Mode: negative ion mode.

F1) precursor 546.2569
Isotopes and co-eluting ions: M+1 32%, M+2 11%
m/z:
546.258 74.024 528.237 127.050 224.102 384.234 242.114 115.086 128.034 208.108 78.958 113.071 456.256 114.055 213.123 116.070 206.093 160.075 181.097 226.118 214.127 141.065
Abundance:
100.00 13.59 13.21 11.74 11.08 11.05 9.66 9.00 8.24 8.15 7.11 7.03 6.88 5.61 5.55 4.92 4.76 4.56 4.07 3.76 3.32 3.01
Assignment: Small ions: 116.070 C5H10NO2-, 115.086 C5H11N2O-, 113.071 C5H9N2O-, 74.024 C2H4NO2-. Often a marker: 74.024 (glycinate); isomers are possible. No confident formula. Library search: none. It comes off at 208 s. Energy setting: 40.
